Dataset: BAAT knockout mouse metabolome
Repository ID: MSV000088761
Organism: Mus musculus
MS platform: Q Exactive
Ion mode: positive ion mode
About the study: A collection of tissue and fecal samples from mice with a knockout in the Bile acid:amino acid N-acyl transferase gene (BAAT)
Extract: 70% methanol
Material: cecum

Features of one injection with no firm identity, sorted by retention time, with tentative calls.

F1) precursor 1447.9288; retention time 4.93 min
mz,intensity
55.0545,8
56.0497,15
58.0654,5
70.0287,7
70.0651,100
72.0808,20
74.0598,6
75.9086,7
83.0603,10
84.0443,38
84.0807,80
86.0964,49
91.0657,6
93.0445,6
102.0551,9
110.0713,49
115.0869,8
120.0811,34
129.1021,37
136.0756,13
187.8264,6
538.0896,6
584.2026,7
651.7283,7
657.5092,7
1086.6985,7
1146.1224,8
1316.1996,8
Best ion formula, uncertain: C74H123N14O15+. Confidence 0.52.
Fragment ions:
- 136.0756 C8H10NO+
- 129.1021 C6H13N2O+
- 120.0811 C8H10N+
- 115.0869 C5H11N2O+
- 110.0713 C5H8N3+
- 102.0551 C4H8NO2+
- 93.0445 C5H5N2+
- 86.0964 C5H12N+
- 84.0807 C5H10N+
- 84.0443 C4H6NO+
- 83.0603 C4H7N2+
- 74.0598 C3H8NO+
- 72.0808 C4H10N+
- 70.0651 C4H8N+
- 70.0287 C3H4NO+
- 58.0654 C3H8N+
- 56.0497 C3H6N+
- 55.0545 C4H7+

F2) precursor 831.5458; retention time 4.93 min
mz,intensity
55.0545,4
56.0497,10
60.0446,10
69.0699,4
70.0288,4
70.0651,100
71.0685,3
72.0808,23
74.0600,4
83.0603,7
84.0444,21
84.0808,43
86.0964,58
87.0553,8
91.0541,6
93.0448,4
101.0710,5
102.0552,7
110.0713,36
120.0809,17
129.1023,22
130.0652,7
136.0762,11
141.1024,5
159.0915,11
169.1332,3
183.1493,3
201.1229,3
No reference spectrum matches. No confident formula. By mass alone: 159.0915 C10H11N2+, 136.0762 C8H10NO+, 130.0652 C9H8N+, 129.1023 C6H13N2O+, 120.0809 C8H10N+, 110.0713 C5H8N3+, 102.0552 C4H8NO2+, 101.0710 C4H9N2O+, 91.0541 C7H7+, 87.0553 C3H7N2O+, 86.0964 C5H12N+, 84.0808 C5H10N+, 84.0444 C4H6NO+, 83.0603 C4H7N2+, 72.0808 C4H10N+, 70.0651 C4H8N+, 60.0446 C2H6NO+, 56.0497 C3H6N+. Possible markers: 120.0809 (phenylalanine immonium), 110.0713 (histidine immonium), 86.0964 (leucine or isoleucine immonium).

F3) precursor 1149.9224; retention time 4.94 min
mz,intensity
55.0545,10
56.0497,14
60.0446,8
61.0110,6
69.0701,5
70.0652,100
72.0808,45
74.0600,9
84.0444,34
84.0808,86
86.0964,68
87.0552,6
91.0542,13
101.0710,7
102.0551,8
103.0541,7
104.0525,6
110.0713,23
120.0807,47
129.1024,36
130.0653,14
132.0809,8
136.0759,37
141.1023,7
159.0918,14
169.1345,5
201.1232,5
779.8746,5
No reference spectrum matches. No confident formula. By mass alone: 159.0918 C10H11N2+, 141.1023 C7H13N2O+, 136.0759 C8H10NO+, 132.0809 C9H10N+, 130.0653 C9H8N+, 129.1024 C6H13N2O+, 120.0807 C8H10N+, 110.0713 C5H8N3+, 103.0541 C8H7+, 102.0551 C4H8NO2+, 101.0710 C4H9N2O+, 91.0542 C7H7+, 87.0552 C3H7N2O+, 86.0964 C5H12N+, 84.0808 C5H10N+, 84.0444 C4H6NO+, 74.0600 C3H8NO+, 72.0808 C4H10N+, 70.0652 C4H8N+, 60.0446 C2H6NO+, 56.0497 C3H6N+, 55.0545 C4H7+. Possible markers: 136.0759 (tyrosine immonium), 120.0807 (phenylalanine immonium), 110.0713 (histidine immonium).

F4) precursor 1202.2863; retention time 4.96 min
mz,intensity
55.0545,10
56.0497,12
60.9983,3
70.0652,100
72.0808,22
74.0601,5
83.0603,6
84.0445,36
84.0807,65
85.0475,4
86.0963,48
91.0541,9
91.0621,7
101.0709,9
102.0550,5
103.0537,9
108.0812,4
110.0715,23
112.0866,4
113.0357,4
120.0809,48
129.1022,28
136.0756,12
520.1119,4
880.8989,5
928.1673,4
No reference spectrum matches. No confident formula. By mass alone: 136.0756 C8H10NO+, 129.1022 C6H13N2O+, 120.0809 C8H10N+, 110.0715 C5H8N3+, 103.0537 C8H7+, 102.0550 C4H8NO2+, 101.0709 C4H9N2O+, 91.0541 C7H7+, 86.0963 C5H12N+, 84.0807 C5H10N+, 84.0445 C4H6NO+, 83.0603 C4H7N2+, 74.0601 C3H8NO+, 72.0808 C4H10N+, 70.0652 C4H8N+, 56.0497 C3H6N+, 55.0545 C4H7+. Possible markers: 120.0809 (phenylalanine immonium), 110.0715 (histidine immonium), 86.0963 (leucine or isoleucine immonium).

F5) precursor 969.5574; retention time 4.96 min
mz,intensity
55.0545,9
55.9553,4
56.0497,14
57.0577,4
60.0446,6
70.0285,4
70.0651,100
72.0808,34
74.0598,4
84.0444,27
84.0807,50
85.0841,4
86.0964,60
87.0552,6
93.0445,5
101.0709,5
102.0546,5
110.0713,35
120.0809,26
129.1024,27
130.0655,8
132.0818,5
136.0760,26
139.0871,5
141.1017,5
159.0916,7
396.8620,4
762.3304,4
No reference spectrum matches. No confident formula. By mass alone: 159.0916 C10H11N2+, 139.0871 C7H11N2O+, 136.0760 C8H10NO+, 130.0655 C9H8N+, 129.1024 C6H13N2O+, 120.0809 C8H10N+, 110.0713 C5H8N3+, 87.0552 C3H7N2O+, 86.0964 C5H12N+, 84.0807 C5H10N+, 84.0444 C4H6NO+, 72.0808 C4H10N+, 70.0651 C4H8N+, 60.0446 C2H6NO+, 56.0497 C3H6N+, 55.0545 C4H7+. Possible markers: 136.0760 (tyrosine immonium), 120.0809 (phenylalanine immonium), 110.0713 (histidine immonium).

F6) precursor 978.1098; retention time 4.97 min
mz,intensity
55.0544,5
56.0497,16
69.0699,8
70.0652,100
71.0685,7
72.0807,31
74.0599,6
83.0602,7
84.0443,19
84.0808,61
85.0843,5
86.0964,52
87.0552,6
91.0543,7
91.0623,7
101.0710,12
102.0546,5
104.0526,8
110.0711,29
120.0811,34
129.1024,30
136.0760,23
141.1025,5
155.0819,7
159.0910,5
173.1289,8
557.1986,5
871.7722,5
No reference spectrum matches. No confident formula. By mass alone: 173.1289 C8H17N2O2+, 155.0819 C7H11N2O2+, 141.1025 C7H13N2O+, 136.0760 C8H10NO+, 129.1024 C6H13N2O+, 120.0811 C8H10N+, 110.0711 C5H8N3+, 101.0710 C4H9N2O+, 91.0543 C7H7+, 87.0552 C3H7N2O+, 86.0964 C5H12N+, 84.0808 C5H10N+, 84.0443 C4H6NO+, 83.0602 C4H7N2+, 74.0599 C3H8NO+, 72.0807 C4H10N+, 70.0652 C4H8N+, 69.0699 C5H9+, 56.0497 C3H6N+. Possible markers: 136.0760 (tyrosine immonium), 120.0811 (phenylalanine immonium), 110.0711 (histidine immonium).

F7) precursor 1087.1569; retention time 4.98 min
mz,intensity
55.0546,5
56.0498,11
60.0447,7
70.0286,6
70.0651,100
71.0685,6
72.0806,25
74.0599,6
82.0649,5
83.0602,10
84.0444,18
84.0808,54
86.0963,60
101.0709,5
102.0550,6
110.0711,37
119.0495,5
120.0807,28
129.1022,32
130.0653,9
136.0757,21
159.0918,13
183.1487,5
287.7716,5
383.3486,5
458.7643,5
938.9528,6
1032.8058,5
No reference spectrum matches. No confident formula. By mass alone: 159.0918 C10H11N2+, 136.0757 C8H10NO+, 130.0653 C9H8N+, 129.1022 C6H13N2O+, 120.0807 C8H10N+, 110.0711 C5H8N3+, 102.0550 C4H8NO2+, 101.0709 C4H9N2O+, 86.0963 C5H12N+, 84.0808 C5H10N+, 84.0444 C4H6NO+, 83.0602 C4H7N2+, 74.0599 C3H8NO+, 72.0806 C4H10N+, 70.0651 C4H8N+, 70.0286 C3H4NO+, 60.0447 C2H6NO+, 56.0498 C3H6N+. Possible markers: 136.0757 (tyrosine immonium), 120.0807 (phenylalanine immonium), 110.0711 (histidine immonium).

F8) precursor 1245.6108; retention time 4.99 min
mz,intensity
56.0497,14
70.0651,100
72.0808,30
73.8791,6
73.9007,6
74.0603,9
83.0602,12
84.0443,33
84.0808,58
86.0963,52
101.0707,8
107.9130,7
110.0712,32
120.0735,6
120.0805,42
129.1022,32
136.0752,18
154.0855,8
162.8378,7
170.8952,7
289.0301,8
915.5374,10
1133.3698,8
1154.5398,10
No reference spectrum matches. No confident formula. By mass alone: 129.1022 C6H13N2O+, 120.0805 C8H10N+, 110.0712 C5H8N3+, 101.0707 C4H9N2O+, 86.0963 C5H12N+, 84.0808 C5H10N+, 84.0443 C4H6NO+, 83.0602 C4H7N2+, 74.0603 C3H8NO+, 72.0808 C4H10N+, 70.0651 C4H8N+, 56.0497 C3H6N+. Possible markers: 120.0805 (phenylalanine immonium), 110.0712 (histidine immonium), 86.0963 (leucine or isoleucine immonium).

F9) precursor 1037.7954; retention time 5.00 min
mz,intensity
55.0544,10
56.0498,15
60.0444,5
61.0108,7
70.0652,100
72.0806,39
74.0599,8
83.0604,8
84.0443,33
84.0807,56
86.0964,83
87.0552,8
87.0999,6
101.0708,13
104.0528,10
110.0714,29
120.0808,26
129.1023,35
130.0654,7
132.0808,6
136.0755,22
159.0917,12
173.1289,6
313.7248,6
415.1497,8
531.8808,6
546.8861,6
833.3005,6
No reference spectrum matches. No confident formula. By mass alone: 173.1289 C8H17N2O2+, 159.0917 C10H11N2+, 136.0755 C8H10NO+, 132.0808 C9H10N+, 130.0654 C9H8N+, 129.1023 C6H13N2O+, 120.0808 C8H10N+, 110.0714 C5H8N3+, 101.0708 C4H9N2O+, 87.0552 C3H7N2O+, 86.0964 C5H12N+, 84.0807 C5H10N+, 84.0443 C4H6NO+, 83.0604 C4H7N2+, 74.0599 C3H8NO+, 72.0806 C4H10N+, 70.0652 C4H8N+, 60.0444 C2H6NO+, 56.0498 C3H6N+, 55.0544 C4H7+. Possible markers: 136.0755 (tyrosine immonium), 120.0808 (phenylalanine immonium), 110.0714 (histidine immonium).

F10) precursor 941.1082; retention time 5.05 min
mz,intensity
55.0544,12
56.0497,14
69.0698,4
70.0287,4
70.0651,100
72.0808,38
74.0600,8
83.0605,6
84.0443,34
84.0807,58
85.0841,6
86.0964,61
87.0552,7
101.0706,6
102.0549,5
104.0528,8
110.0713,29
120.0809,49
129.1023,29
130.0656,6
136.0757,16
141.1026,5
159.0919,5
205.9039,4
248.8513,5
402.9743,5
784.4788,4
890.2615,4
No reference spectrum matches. No confident formula. By mass alone: 159.0919 C10H11N2+, 141.1026 C7H13N2O+, 136.0757 C8H10NO+, 130.0656 C9H8N+, 129.1023 C6H13N2O+, 120.0809 C8H10N+, 110.0713 C5H8N3+, 102.0549 C4H8NO2+, 101.0706 C4H9N2O+, 87.0552 C3H7N2O+, 86.0964 C5H12N+, 84.0807 C5H10N+, 84.0443 C4H6NO+, 83.0605 C4H7N2+, 74.0600 C3H8NO+, 72.0808 C4H10N+, 70.0651 C4H8N+, 56.0497 C3H6N+, 55.0544 C4H7+. Possible markers: 136.0757 (tyrosine immonium), 120.0809 (phenylalanine immonium), 110.0713 (histidine immonium).

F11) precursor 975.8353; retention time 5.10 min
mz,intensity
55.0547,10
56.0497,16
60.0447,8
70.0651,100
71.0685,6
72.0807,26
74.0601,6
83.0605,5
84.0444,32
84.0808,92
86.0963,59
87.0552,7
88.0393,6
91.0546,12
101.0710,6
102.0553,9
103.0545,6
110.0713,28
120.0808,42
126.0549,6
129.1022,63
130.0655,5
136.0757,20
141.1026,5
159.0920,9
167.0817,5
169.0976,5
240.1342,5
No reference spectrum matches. No confident formula. By mass alone: 169.0976 C8H13N2O2+, 167.0817 C8H11N2O2+, 159.0920 C10H11N2+, 141.1026 C7H13N2O+, 136.0757 C8H10NO+, 130.0655 C9H8N+, 129.1022 C6H13N2O+, 126.0549 C6H8NO2+, 120.0808 C8H10N+, 110.0713 C5H8N3+, 103.0545 C8H7+, 102.0553 C4H8NO2+, 101.0710 C4H9N2O+, 91.0546 C7H7+, 88.0393 C3H6NO2+, 87.0552 C3H7N2O+, 86.0963 C5H12N+, 84.0808 C5H10N+, 84.0444 C4H6NO+, 83.0605 C4H7N2+, 74.0601 C3H8NO+, 72.0807 C4H10N+, 70.0651 C4H8N+, 60.0447 C2H6NO+, 56.0497 C3H6N+, 55.0547 C4H7+. Possible markers: 136.0757 (tyrosine immonium), 120.0808 (phenylalanine immonium), 110.0713 (histidine immonium).

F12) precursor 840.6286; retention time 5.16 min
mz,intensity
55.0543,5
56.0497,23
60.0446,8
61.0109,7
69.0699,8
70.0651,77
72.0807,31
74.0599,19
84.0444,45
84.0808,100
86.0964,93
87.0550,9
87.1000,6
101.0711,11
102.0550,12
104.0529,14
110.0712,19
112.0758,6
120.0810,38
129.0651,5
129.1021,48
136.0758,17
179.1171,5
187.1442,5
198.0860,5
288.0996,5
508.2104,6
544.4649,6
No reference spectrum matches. No confident formula. By mass alone: 136.0758 C8H10NO+, 129.1021 C6H13N2O+, 120.0810 C8H10N+, 112.0758 C6H10NO+, 110.0712 C5H8N3+, 102.0550 C4H8NO2+, 101.0711 C4H9N2O+, 87.0550 C3H7N2O+, 86.0964 C5H12N+, 84.0808 C5H10N+, 84.0444 C4H6NO+, 74.0599 C3H8NO+, 72.0807 C4H10N+, 70.0651 C4H8N+, 69.0699 C5H9+, 60.0446 C2H6NO+, 56.0497 C3H6N+, 55.0543 C4H7+. Possible markers: 136.0758 (tyrosine immonium), 120.0810 (phenylalanine immonium), 110.0712 (histidine immonium).

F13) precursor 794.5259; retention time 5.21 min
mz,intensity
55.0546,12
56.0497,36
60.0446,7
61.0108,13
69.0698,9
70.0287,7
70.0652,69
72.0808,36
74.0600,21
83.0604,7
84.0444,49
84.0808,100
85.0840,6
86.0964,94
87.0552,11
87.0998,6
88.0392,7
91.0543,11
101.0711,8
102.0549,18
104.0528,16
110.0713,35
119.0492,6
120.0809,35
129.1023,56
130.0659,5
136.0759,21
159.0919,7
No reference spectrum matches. No confident formula. By mass alone: 159.0919 C10H11N2+, 136.0759 C8H10NO+, 129.1023 C6H13N2O+, 120.0809 C8H10N+, 110.0713 C5H8N3+, 102.0549 C4H8NO2+, 101.0711 C4H9N2O+, 91.0543 C7H7+, 88.0392 C3H6NO2+, 87.0552 C3H7N2O+, 86.0964 C5H12N+, 84.0808 C5H10N+, 84.0444 C4H6NO+, 83.0604 C4H7N2+, 74.0600 C3H8NO+, 72.0808 C4H10N+, 70.0652 C4H8N+, 70.0287 C3H4NO+, 69.0698 C5H9+, 60.0446 C2H6NO+, 56.0497 C3H6N+, 55.0546 C4H7+. Possible markers: 136.0759 (tyrosine immonium), 120.0809 (phenylalanine immonium), 110.0713 (histidine immonium).

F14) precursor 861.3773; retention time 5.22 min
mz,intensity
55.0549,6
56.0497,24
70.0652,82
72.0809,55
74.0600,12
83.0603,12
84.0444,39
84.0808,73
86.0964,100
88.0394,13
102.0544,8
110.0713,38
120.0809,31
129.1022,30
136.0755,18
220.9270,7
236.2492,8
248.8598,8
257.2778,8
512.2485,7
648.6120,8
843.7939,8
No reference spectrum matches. No confident formula. By mass alone: 136.0755 C8H10NO+, 129.1022 C6H13N2O+, 120.0809 C8H10N+, 110.0713 C5H8N3+, 102.0544 C4H8NO2+, 88.0394 C3H6NO2+, 86.0964 C5H12N+, 84.0808 C5H10N+, 84.0444 C4H6NO+, 83.0603 C4H7N2+, 74.0600 C3H8NO+, 72.0809 C4H10N+, 70.0652 C4H8N+, 56.0497 C3H6N+. Possible markers: 136.0755 (tyrosine immonium), 120.0809 (phenylalanine immonium), 110.0713 (histidine immonium).

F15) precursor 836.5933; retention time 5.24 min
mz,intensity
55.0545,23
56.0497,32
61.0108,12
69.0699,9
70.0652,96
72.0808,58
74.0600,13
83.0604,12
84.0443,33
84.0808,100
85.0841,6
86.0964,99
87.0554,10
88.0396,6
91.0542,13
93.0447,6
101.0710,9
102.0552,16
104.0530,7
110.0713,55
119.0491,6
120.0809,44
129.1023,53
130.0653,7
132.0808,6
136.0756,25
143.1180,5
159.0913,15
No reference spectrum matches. No confident formula. By mass alone: 159.0913 C10H11N2+, 143.1180 C7H15N2O+, 136.0756 C8H10NO+, 132.0808 C9H10N+, 130.0653 C9H8N+, 129.1023 C6H13N2O+, 120.0809 C8H10N+, 110.0713 C5H8N3+, 102.0552 C4H8NO2+, 101.0710 C4H9N2O+, 93.0447 C5H5N2+, 91.0542 C7H7+, 88.0396 C3H6NO2+, 87.0554 C3H7N2O+, 86.0964 C5H12N+, 84.0808 C5H10N+, 84.0443 C4H6NO+, 83.0604 C4H7N2+, 74.0600 C3H8NO+, 72.0808 C4H10N+, 70.0652 C4H8N+, 69.0699 C5H9+, 56.0497 C3H6N+, 55.0545 C4H7+. Possible markers: 136.0756 (tyrosine immonium), 120.0809 (phenylalanine immonium), 110.0713 (histidine immonium).

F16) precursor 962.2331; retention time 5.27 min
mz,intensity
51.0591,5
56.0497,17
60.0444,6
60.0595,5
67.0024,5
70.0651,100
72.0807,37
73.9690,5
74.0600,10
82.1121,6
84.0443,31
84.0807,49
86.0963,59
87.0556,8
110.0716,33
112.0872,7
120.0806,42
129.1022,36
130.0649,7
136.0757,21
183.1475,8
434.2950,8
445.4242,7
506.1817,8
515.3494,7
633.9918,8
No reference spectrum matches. No confident formula. By mass alone: 136.0757 C8H10NO+, 130.0649 C9H8N+, 129.1022 C6H13N2O+, 120.0806 C8H10N+, 112.0872 C5H10N3+, 110.0716 C5H8N3+, 87.0556 C3H7N2O+, 86.0963 C5H12N+, 84.0807 C5H10N+, 84.0443 C4H6NO+, 74.0600 C3H8NO+, 72.0807 C4H10N+, 70.0651 C4H8N+, 60.0444 C2H6NO+, 56.0497 C3H6N+. Possible markers: 136.0757 (tyrosine immonium), 120.0806 (phenylalanine immonium), 110.0716 (histidine immonium).

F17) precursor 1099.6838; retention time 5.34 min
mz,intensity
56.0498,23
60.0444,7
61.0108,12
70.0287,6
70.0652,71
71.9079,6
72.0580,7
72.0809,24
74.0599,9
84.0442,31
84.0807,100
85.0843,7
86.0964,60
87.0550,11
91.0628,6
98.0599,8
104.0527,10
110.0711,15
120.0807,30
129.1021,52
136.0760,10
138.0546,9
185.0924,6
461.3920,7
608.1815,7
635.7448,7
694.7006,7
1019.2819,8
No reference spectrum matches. No confident formula. By mass alone: 138.0546 C7H8NO2+, 136.0760 C8H10NO+, 129.1021 C6H13N2O+, 120.0807 C8H10N+, 110.0711 C5H8N3+, 98.0599 C5H8NO+, 87.0550 C3H7N2O+, 86.0964 C5H12N+, 84.0807 C5H10N+, 84.0442 C4H6NO+, 74.0599 C3H8NO+, 72.0809 C4H10N+, 70.0652 C4H8N+, 70.0287 C3H4NO+, 60.0444 C2H6NO+, 56.0498 C3H6N+. Possible markers: 120.0807 (phenylalanine immonium), 86.0964 (leucine or isoleucine immonium), 84.0807 (lysine or pipecolate immonium).

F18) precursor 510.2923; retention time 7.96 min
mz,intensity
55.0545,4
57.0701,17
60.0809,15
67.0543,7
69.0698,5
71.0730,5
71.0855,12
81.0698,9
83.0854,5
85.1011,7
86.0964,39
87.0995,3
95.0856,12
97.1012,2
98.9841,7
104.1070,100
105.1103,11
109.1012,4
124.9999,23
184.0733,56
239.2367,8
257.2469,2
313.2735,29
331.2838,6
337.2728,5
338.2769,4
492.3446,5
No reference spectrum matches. No confident formula. By mass alone: 104.1070 C5H14NO+, 95.0856 C7H11+, 86.0964 C5H12N+, 85.1011 C6H13+, 83.0854 C6H11+, 81.0698 C6H9+, 71.0855 C5H11+, 69.0698 C5H9+, 67.0543 C5H7+, 60.0809 C3H10N+, 57.0701 C4H9+. Possible markers: 104.1070 (choline).
